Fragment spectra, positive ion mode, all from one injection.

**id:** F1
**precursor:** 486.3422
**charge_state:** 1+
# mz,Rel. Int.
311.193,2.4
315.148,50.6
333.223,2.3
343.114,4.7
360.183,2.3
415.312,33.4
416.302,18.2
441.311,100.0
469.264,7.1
Ion formula probably C26H48NO7+. This scan alone may not settle the call. tR 16.8 min.

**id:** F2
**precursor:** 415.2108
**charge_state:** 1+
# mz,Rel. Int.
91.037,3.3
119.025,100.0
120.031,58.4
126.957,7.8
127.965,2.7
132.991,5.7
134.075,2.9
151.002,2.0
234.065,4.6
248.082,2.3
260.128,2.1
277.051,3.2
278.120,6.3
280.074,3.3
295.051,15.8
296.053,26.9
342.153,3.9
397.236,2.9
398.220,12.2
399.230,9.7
Ion formula probably C24H31O6+. This scan alone may not settle the call. Much of the strong signal is not assigned to this ion. tR 16.9 min.

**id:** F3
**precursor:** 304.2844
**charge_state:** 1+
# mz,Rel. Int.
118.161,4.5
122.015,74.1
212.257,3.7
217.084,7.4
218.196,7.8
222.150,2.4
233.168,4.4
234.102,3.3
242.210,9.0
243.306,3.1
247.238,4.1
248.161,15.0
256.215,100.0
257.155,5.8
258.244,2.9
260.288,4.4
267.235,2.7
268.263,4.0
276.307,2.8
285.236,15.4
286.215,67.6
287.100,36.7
Composition C17H38NO3+; not identified further. This scan alone may not settle the call. Much of the strong signal is not assigned to this ion. tR 16.9 min.

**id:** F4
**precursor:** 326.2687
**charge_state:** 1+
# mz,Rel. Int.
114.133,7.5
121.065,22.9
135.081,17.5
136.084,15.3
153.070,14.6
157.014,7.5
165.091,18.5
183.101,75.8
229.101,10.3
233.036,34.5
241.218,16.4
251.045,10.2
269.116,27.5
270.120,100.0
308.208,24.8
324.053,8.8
Ion formula probably C19H36NO3+. tR 16.9 min.

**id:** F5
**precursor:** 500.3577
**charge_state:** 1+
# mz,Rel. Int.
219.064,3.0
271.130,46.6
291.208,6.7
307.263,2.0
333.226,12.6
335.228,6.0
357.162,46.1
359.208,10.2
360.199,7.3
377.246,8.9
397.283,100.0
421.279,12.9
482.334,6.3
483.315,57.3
Composition C27H50NO7+; not identified further. This scan alone may not settle the call. tR 17.1 min.

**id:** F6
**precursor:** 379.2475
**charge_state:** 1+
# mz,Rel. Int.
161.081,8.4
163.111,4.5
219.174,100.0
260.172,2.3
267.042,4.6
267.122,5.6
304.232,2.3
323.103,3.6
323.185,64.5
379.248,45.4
Ion formula probably C22H35O5+. tR 17.2 min.
Chance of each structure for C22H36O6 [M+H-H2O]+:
0.30 CC(C)(C)c1cc(CCC(=O)OCC(CO)(CO)CO)cc(C(C)(C)C)c1O
0.70 other
Peaks:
379.248 = C22H35O5+ precursor
323.185 = C18H27O5+
267.122 = C14H19O5+
219.174 = C15H23O+
163.111 = C11H15O+
161.081 = C7H13O4+

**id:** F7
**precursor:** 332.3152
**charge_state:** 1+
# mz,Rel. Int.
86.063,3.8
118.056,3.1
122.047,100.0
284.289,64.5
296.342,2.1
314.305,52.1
Composition C19H42NO3+; not identified further. This scan alone may not settle the call. Much of the strong signal is not assigned to this ion. tR 17.2 min.

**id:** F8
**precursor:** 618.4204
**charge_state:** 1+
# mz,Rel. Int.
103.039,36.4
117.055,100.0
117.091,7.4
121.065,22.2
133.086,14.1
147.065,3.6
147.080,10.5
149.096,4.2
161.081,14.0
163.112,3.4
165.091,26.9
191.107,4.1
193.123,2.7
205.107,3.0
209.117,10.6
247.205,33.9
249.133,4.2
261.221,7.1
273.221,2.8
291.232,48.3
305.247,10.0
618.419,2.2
Tentatively CCCCCCCCCc1ccc(OCCOCCOCCOCCOCCOCCOCCOCC(=O)OC)cc1 or a related isomer (C32H56O10, [M+NH4]+). tR 17.3 min.
Chance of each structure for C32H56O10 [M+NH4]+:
0.35 CCCCCCCCCc1ccc(OCCOCCOCCOCCOCCOCCOCCOCC(=O)OC)cc1
0.23 CCCCCCCCCc1ccc(OCCOCCOCCOCCOCCOCCOCCOCCC(=O)O)cc1
0.42 other
Peaks:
618.419 = C32H60NO10+ precursor
305.247 = C20H33O2+
291.232 = C19H31O2+
261.221 = C18H29O+
249.133 = C11H21O6+
247.205 = C17H27O+
209.117 = C12H17O3+
191.107 = C12H15O2+
165.091 = C10H13O2+
161.081 = C7H13O4+
149.096 = C10H13O+
147.080 = C10H11O+
133.086 = C6H13O3+
121.065 = C8H9O+
117.091 = C6H13O2+
117.055 = C5H9O3+
103.039 = C4H7O3+

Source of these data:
Source: Homo sapiens
Mass spectrometer: LTQ Orbitrap Velos
Preparation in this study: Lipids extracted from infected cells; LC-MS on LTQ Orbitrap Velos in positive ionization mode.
Sample metadata: time: 36 h post-infection; treatment: icSARS-CoV delta ORF6 mutant infection; material: cells; strain: 2B4; dose: MOI 5; method: lipidomics, positive ionization, LTQ Orbitrap Velos
Title: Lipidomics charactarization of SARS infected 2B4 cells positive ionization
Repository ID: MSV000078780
